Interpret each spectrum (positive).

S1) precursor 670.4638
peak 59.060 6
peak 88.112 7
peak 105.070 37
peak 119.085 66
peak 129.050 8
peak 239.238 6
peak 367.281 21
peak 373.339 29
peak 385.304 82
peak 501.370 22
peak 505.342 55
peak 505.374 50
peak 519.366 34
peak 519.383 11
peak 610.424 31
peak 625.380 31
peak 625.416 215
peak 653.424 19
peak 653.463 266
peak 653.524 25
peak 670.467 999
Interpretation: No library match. No formula scored well. Fragments with one fitting formula: 119.085 C9H11+, 105.070 C8H9+. Eluted at 4.9 min.

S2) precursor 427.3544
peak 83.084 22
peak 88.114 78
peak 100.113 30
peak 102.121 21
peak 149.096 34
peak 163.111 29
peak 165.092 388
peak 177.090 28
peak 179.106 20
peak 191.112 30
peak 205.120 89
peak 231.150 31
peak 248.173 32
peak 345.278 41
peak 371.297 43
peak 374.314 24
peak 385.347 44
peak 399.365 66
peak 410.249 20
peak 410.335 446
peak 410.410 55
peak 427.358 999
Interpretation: Tentative composition C29H47O2+. A better scan would help confirm this. Eluted at 4.8 min.

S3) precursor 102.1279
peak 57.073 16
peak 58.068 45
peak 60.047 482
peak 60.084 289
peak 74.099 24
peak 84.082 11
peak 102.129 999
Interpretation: Tentative composition C6H16N+. Eluted at 5.0 min.

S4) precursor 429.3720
peak 88.116 20
peak 137.095 53
peak 165.091 999 <C10H13O2+>
peak 179.108 28
peak 195.209 20
peak 205.124 62
peak 347.308 30
peak 383.329 66 <C27H43O+ (C2H6O lost)>
peak 429.373 594 <C29H49O2+ (precursor)>
Interpretation: C29H49O2+; most likely C29H48O2 as [M+H]+. No structure assigned. Likely class: Prenol lipids. (p = 0.82). Eluted at 4.9 min.
Possible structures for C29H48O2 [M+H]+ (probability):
  Cc1c(C)c2c(c(C)c1O)CCC(C)(C=CCC(C)CCCC(C)CCCC(C)C)O2, p=0.19
  Cc1c(C)c2c(c(C)c1O)CCC(C)(CCCC(C)CCCC(C)CCC1CC1C)O2, p=0.05
  C=C(C)C(CCC(C)CCCC(C)C)CCC1(C)CCc2c(C)c(O)c(C)c(C)c2O1, p=0.04
  CCCCCCCCCCCCCC=CCC1(C)CCc2c(C)c(O)c(C)c(C)c2O1, p=0.03
  other, p=0.69

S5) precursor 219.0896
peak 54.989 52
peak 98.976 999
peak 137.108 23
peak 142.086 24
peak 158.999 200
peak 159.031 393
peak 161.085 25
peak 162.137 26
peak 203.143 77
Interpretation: Reads as metal adduct ion. (p = 0.71). Eluted at 5.0 min.

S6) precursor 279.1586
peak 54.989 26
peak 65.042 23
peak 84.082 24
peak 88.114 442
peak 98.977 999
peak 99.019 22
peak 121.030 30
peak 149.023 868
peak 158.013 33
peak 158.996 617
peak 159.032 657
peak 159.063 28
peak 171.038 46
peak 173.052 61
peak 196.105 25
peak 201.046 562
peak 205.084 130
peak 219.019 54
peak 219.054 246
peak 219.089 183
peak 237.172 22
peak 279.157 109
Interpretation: Reads as calcium adduct ion (CaC10H27N2O4+). (p = 0.73). Eluted at 5.0 min.

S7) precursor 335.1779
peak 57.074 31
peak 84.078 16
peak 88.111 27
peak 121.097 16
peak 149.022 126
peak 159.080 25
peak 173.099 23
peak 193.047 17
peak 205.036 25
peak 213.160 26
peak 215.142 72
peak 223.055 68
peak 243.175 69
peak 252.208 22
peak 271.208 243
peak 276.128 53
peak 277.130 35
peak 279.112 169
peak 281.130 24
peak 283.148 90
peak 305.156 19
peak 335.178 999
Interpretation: Tentative composition C19H28O3P+. Possibly formed in the source. Eluted at 4.6 min.

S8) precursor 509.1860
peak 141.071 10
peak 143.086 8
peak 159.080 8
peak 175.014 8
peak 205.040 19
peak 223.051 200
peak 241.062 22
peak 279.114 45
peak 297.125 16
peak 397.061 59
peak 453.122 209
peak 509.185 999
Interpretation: Reads as metal adduct ion. (p = 0.66). Eluted at 4.7 min.

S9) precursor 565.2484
peak 215.142 31 <C15H19O+>
peak 223.051 157
peak 241.063 20
peak 271.205 45 <C19H27O+>
peak 279.113 109
peak 297.125 18
peak 335.176 73
peak 397.060 44 <C17H19O7P2+>
peak 453.121 197 <C21H27O7P2+>
peak 509.183 738 <C25H35O7P2+ (C4H8 lost)>
peak 565.246 999 <C29H43O7P2+ (precursor)>
Interpretation: Tentative composition C29H43O7P2+. (p = 0.58). Eluted at 4.7 min.

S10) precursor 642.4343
peak 105.071 103 <C8H9+>
peak 385.290 35
peak 505.344 31
peak 505.370 32
peak 601.450 25
peak 625.317 59
peak 625.410 999 <C38H57O7+ (NH3 lost)>
peak 642.438 593 <C38H60NO7+ (precursor)>
Interpretation: Tentative composition C38H60NO7+. (p = 0.51). Eluted at 4.9 min.
Possible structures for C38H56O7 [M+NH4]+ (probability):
  CCCCCCCCCCCCCCCC(=O)OCC(O)C1OC(c2ccc(C)cc2)OC2COC(c3ccc(C)cc3)OC21 (in silico), p=0.10
  other, p=0.90

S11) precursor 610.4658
peak 165.090 273 <C10H13O2+>
peak 431.389 999 <C29H51O2+>
peak 593.444 107 <C35H61O7+ (NH3 lost)>
peak 610.467 503 <C35H64NO7+ (precursor)>
Interpretation: [M+NH4]+ of C35H60O7; a weak lead is Cc1c(C)c2c(c(C)c1OC1OC(CO)C(O)C(O)C1O)CCC(C)(CCCC(C)CCCC(C)CCCC(C)C)O2 or something close to it. Likely class: Prenol lipids. (p = 0.68). Eluted at 4.9 min.
Possible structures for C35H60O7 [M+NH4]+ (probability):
  Cc1c(C)c2c(c(C)c1OC1OC(CO)C(O)C(O)C1O)CCC(C)(CCCC(C)CCCC(C)CCCC(C)C)O2, p=0.68
  Cc1c(C)c2c(c(C)c1OC1OC(C(O)CO)C(O)C1O)CCC(C)(CCCC(C)CCCC(C)CCCC(C)C)O2, p=0.05
  other, p=0.27

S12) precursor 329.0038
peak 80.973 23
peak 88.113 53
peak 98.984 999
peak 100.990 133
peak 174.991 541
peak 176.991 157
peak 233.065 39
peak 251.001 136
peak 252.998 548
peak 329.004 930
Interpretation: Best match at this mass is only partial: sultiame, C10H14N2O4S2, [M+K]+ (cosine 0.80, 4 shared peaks). No formula scored well. Eluted at 5.0 min.

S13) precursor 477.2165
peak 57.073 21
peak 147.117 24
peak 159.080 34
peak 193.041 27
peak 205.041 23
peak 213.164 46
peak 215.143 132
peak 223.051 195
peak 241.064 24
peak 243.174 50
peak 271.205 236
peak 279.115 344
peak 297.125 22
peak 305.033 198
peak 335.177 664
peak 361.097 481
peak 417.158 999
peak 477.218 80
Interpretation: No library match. Ranked ion formulas (unconfirmed): C31H29N2O3+ 0.09. Eluted at 4.6 min.

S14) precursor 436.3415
peak 57.072 13
peak 71.086 20
peak 88.111 13
peak 113.130 17
peak 149.022 600
peak 167.035 106 <C8H7O4+>
peak 261.148 28
peak 275.163 38
peak 279.160 82 <C16H23O4+>
peak 390.069 18
peak 391.283 645 <C24H39O4+ (C2H7N lost)>
peak 419.171 18
peak 419.315 96 <C26H43O4+ (NH3 lost)>
peak 436.341 999 <C26H46NO4+ (precursor)>
Interpretation: Tentative composition C26H46NO4+. A better scan would help confirm this. (p = 0.70). Eluted at 5.0 min.
Possible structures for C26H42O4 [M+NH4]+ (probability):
  Dinonyl phthalate, CCCCCCCCCOC(=O)c1ccccc1C(=O)OCCCCCCCCC, p=0.14
  Octyl decyl phthalate, CCCCCCCCCCOC(=O)c1ccccc1C(=O)OCCCCCCCC, p=0.09
  1-O-heptyl 2-O-undecyl benzene-1,2-dicarboxylate, CCCCCCCCCCCOC(=O)c1ccccc1C(=O)OCCCCCCC, p=0.05
  2-octadecoxycarbonylbenzoic acid, CCCCCCCCCCCCCCCCCCOC(=O)c1ccccc1C(=O)O, p=0.03
  other, p=0.69

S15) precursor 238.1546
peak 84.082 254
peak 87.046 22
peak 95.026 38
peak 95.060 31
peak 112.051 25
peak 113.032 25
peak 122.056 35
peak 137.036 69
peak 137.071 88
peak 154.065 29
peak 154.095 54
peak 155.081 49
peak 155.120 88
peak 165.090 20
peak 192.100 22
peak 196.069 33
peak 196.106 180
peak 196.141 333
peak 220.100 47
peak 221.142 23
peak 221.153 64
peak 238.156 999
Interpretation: Tentative composition C12H20N3O2+. A better scan would help confirm this. Eluted at 5.0 min.

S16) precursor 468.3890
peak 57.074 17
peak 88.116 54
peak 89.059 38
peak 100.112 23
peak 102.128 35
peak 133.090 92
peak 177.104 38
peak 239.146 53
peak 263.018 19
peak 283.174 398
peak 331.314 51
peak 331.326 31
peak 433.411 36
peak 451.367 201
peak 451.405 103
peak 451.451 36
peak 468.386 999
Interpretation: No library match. No formula scored well. Fragments with one fitting formula: 102.128 C6H16N+, 100.112 C6H14N+, 89.059 C4H9O2+. Eluted at 5.0 min.

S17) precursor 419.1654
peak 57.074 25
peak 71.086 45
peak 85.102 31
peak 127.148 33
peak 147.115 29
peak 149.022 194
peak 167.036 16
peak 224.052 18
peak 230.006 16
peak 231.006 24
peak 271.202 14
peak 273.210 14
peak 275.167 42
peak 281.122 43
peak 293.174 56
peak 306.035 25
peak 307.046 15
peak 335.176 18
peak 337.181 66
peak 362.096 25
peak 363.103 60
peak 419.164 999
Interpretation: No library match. No formula scored well. Mass differences fit C4H8 to 363.103. Fragments with one fitting formula: 127.148 C9H19+, 85.102 C6H13+, 71.086 C5H11+. Eluted at 4.5 min.

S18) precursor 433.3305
peak 57.071 65
peak 71.087 126
peak 85.102 122
peak 99.117 25 <C7H15+>
peak 119.090 11
peak 127.147 62 <C9H19+>
peak 141.164 59 <C10H21+>
peak 149.023 376 <C8H5O3+>
peak 167.032 31
peak 275.162 109
peak 289.180 84 <C18H25O3+>
peak 293.175 60 <C17H25O4+>
peak 307.186 66
peak 416.199 8
peak 416.225 16
peak 433.331 999 <C27H45O4+ (precursor)>
Interpretation: C27H45O4+; most likely C27H44O4 as [M+H]+. No structure assigned. Likely class: Benzene and substituted derivatives. A better scan would help confirm this. (p = 0.92). Eluted at 5.0 min.
Possible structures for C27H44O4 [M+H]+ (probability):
  2-O-decyl 1-O-nonyl benzene-1,2-dicarboxylate, CCCCCCCCCCOC(=O)c1ccccc1C(=O)OCCCCCCCCC, p=0.13
  other, p=0.87

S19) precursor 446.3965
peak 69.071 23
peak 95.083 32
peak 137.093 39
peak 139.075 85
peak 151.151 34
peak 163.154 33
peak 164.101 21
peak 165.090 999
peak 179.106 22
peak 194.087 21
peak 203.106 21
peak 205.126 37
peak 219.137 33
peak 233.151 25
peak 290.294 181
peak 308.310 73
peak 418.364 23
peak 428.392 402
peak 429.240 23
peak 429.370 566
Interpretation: Tentative composition C29H52NO2+. This ion alone may not settle the call. Eluted at 5.0 min.

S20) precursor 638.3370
peak 215.143 58 <C15H19O+>
peak 223.051 71 <C11H12O3P+>
peak 241.196 29
peak 243.175 30
peak 271.205 110 <C19H27O+>
peak 279.114 100
peak 297.125 27
peak 335.176 160
peak 397.060 50 <C17H19O7P2+>
peak 433.154 38
peak 453.121 131 <C21H27O7P2+>
peak 509.183 314 <C25H35O7P2+>
peak 565.245 444
peak 619.332 36
peak 621.307 999 <C33H51O7P2+ (NH3 lost)>
peak 622.361 74
peak 622.749 61
peak 622.955 29
peak 623.125 286
peak 623.318 166
peak 623.529 42
peak 638.334 89 <C33H54NO7P2+ (precursor)>
Interpretation: Tentative composition C33H54NO7P2+. (p = 0.59). Eluted at 4.7 min.
Possible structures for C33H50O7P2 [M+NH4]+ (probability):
  CC(C)(C)c1ccc(OP2OCC3(CO2)COP(=O)(Oc2ccc(C(C)(C)C)cc2C(C)(C)C)OC3)c(C(C)(C)C)c1, p=0.39
  other, p=0.61

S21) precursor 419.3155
peak 57.073 59
peak 71.087 158
peak 85.102 118
peak 127.149 142 <C9H19+>
peak 149.023 668 <C8H5O3+>
peak 167.034 28 <C8H7O4+>
peak 275.165 213 <C17H23O3+>
peak 293.175 82 <C17H25O4+>
peak 419.316 999 <C26H43O4+ (precursor)>
Interpretation: [M+H]+ of C26H42O4; probably Diisononyl phthalate, CC(C)CCCCCCOC(=O)c1ccccc1C(=O)OCCCCCCC(C)C or a near isomer. (p = 0.76). Eluted at 4.8 min.
Possible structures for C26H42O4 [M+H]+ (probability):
  Diisononyl phthalate, CC(C)CCCCCCOC(=O)c1ccccc1C(=O)OCCCCCCC(C)C, p=0.76
  Bis(3,5,5-trimethylhexyl) phthalate, CC(CCOC(=O)c1ccccc1C(=O)OCCC(C)CC(C)(C)C)CC(C)(C)C, p=0.08
  other, p=0.16

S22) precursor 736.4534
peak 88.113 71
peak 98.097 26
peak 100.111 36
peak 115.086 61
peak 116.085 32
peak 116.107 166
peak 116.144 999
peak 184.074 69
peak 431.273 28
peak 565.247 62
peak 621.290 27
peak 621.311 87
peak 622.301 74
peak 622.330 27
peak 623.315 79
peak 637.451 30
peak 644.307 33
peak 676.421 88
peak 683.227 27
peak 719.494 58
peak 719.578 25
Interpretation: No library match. No formula scored well. Fragments with one fitting formula: 116.144 C7H18N+, 115.086 C5H11N2O+, 88.113 C5H14N+. Eluted at 4.7 min.

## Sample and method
Organism: Homo sapiens
Study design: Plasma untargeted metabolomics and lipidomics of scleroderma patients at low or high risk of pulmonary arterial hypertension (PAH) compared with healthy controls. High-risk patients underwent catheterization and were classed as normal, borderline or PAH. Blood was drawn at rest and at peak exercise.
This injection: method: reversed-phase LC-MS, positive mode, QTOF; treatment: rest; clinical group: scleroderma, high risk, borderline pulmonary pressures; material: plasma
Title: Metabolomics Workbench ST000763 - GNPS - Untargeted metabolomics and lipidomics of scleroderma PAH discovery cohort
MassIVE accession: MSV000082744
